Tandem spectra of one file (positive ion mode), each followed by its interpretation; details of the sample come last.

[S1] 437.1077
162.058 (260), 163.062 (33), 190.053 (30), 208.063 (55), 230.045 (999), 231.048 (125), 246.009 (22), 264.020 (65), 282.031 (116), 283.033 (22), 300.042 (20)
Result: Formula candidates: C16H25N2O8S2+ (score 0.08, explains 100%). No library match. Retention time: 162 s.

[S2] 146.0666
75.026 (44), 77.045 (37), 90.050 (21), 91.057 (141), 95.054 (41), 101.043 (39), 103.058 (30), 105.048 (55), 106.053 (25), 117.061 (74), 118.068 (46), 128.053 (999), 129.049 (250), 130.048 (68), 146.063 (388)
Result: Likely formula C6H11NOS ([M+H]+, ion C6H12NOS+). Retention time: 182 s.
Peaks:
75.026: C3H7S+ (loss of C3H5NO)
91.057: C4H11S+ (loss of C2HNO)
128.053: C6H10NS+ (loss of H2O)
146.063: precursor

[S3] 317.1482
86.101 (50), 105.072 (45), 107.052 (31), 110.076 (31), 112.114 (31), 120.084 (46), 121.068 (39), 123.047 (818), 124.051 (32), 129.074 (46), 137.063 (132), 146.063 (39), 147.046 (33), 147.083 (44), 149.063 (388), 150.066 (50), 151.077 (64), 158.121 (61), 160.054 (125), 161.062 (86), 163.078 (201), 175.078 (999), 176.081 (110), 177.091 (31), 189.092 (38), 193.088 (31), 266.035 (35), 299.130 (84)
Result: Best ion formula, uncertain: C15H22N2NaO4+. Another ion of the same compound would help confirm this. Some main peaks are unassigned, so the spectrum may be mixed. Retention time: 189 s.

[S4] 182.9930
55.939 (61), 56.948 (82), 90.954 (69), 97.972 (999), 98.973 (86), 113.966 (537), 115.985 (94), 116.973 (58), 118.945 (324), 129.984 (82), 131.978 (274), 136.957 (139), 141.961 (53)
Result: Likely inorganic or metal-containing ion. Retention time: 7 s.

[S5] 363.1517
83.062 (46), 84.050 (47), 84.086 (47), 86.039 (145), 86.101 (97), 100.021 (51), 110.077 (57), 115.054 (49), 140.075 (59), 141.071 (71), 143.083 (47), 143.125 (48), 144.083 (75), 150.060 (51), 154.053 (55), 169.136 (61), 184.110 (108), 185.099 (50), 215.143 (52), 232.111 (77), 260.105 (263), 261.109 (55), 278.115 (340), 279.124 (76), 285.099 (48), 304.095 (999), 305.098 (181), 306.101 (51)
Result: By mass alone: 169.136 C9H17N2O+, 141.071 C11H9+. Formula: undetermined. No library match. Retention time: 130 s.

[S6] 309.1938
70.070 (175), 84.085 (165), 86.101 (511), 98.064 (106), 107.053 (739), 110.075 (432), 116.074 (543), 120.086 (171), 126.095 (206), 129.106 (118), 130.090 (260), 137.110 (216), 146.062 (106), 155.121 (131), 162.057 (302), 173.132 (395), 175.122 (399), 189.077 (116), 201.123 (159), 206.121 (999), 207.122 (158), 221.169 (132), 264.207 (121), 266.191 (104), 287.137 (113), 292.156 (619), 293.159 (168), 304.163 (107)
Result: Best ion formula, uncertain: C15H25N4O3+. A better scan would help confirm this. Some main peaks are unassigned, so the spectrum may be mixed. Retention time: 167 s.

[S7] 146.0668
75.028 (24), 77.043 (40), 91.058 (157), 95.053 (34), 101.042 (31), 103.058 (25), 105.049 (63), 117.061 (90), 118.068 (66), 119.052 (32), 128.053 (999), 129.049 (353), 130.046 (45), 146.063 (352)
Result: Likely formula C6H11NOS ([M+H]+, ion C6H12NOS+). Retention time: 184 s.
Peaks:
91.058: C4H11S+ (loss of C2HNO)
118.068: C5H12NS+ (loss of CO)
128.053: C6H10NS+ (loss of H2O)
146.063: precursor

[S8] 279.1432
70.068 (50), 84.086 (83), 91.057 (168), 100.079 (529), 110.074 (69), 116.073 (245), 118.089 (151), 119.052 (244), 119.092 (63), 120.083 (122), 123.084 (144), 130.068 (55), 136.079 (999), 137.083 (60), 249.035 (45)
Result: Best ion formula, uncertain: C12H23O7+. The call may need more than this one scan. Some main peaks are unassigned, so the spectrum may be mixed. Retention time: 100 s.

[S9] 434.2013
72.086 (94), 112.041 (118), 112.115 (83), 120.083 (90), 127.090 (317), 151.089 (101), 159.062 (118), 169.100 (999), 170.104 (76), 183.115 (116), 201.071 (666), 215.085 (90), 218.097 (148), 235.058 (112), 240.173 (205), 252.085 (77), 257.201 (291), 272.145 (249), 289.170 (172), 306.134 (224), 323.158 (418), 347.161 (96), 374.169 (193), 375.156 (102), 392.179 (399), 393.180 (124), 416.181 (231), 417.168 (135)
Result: By mass alone: 112.041 C5H6NO2+. Formula: undetermined. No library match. Retention time: 58 s.

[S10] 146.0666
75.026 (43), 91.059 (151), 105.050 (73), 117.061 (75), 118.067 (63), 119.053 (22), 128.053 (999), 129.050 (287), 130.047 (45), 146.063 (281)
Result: Likely formula C6H11NOS ([M+H]+, ion C6H12NOS+). Retention time: 183 s.
Peaks:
75.026: C3H7S+ (loss of C3H5NO)
91.059: C4H11S+ (loss of C2HNO)
128.053: C6H10NS+ (loss of H2O)
146.063: precursor

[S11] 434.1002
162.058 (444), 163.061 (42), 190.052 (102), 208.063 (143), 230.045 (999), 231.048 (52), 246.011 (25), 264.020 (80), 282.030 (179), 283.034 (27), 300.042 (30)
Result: Formula candidates: C18H22NNaO8P+ (score 0.10, explains 100%). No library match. Retention time: 163 s.

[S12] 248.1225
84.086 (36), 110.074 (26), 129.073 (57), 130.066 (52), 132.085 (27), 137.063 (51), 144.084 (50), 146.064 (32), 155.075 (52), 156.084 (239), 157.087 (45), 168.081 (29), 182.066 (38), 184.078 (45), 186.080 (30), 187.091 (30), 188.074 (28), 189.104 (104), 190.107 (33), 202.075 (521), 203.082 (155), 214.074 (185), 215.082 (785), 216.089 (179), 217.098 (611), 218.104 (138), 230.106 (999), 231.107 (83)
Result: Likely metal adduct ion. Retention time: 154 s.

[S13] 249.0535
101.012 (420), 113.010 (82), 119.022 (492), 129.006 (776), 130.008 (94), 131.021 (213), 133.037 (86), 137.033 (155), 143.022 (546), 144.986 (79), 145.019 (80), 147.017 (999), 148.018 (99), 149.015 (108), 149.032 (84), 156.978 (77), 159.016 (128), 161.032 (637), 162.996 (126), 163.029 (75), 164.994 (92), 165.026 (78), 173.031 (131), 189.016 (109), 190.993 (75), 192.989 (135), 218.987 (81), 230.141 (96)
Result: Reads as calcium adduct ion (CaC11H14N2Cl+). Retention time: 20 s.

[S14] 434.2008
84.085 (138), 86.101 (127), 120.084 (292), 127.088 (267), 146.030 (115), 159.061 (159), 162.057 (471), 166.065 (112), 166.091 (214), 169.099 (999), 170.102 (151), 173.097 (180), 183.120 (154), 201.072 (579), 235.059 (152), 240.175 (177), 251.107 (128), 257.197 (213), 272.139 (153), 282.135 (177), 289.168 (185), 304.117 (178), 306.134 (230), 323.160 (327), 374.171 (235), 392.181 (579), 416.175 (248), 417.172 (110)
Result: Mass differences fit NH3 to 417.172. By mass alone: 127.088 C6H11N2O+. Formula: undetermined. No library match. Retention time: 47 s.

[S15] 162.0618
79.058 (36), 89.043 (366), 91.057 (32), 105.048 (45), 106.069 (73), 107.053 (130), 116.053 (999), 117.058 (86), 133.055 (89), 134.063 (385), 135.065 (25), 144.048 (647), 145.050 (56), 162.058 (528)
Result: Likely formula C6H11NO2S ([M+H]+, ion C6H12NO2S+). Retention time: 159 s.
Peaks:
89.043: C4H9S+ (loss of C2H3NO2)
106.069: C4H12NS+ (loss of C2O2)
107.053: C4H11OS+ (loss of C2HNO)
116.053: C5H10NS+ (loss of CH2O2)
134.063: C5H12NOS+ (loss of CO)
144.048: C6H10NOS+ (loss of H2O)
162.058: precursor

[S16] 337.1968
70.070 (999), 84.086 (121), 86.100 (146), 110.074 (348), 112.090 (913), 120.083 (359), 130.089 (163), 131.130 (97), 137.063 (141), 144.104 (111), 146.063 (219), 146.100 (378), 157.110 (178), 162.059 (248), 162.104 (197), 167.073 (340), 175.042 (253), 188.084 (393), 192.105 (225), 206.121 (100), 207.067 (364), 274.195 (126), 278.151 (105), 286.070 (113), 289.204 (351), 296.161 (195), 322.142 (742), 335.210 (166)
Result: Reads as calcium adduct ion (CaC14H35NO3S+). Retention time: 182 s.

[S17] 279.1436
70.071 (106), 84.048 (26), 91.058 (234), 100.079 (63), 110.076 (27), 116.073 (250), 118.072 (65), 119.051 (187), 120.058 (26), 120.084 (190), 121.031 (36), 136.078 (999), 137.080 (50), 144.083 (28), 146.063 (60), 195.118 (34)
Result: Best ion formula, uncertain: C12H23O7+. The call may need more than this one scan. Some main peaks are unassigned, so the spectrum may be mixed. Retention time: 123 s.

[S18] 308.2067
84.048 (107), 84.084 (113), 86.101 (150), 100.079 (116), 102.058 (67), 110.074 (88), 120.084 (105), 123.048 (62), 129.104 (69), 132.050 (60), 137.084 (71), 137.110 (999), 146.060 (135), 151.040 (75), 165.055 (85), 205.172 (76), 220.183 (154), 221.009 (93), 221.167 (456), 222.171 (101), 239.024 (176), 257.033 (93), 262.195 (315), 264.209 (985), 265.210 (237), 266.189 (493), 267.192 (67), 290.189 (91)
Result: By mass alone: 137.110 C8H13N2+, 129.104 C6H13N2O+. Formula: undetermined. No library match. Retention time: 135 s.

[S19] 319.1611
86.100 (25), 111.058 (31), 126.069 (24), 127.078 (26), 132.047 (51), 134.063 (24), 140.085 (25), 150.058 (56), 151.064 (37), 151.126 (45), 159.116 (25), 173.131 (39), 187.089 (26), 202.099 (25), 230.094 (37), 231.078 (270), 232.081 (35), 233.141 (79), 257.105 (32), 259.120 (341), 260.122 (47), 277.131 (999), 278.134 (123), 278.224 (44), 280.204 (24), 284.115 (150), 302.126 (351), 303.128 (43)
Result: Likely metal adduct ion. Retention time: 172 s.

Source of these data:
Organism: Mus musculus
Instrument: impact
This injection: treatment: uninfected control; method: LC-MS C18 positive ESI, maXis Impact; extract: 50% methanol; time: day 35 post-infection; infection phase: post; latitude and longitude as deposited: 32.84 N, 117.26 W; health: healthy; material: feces
Accession: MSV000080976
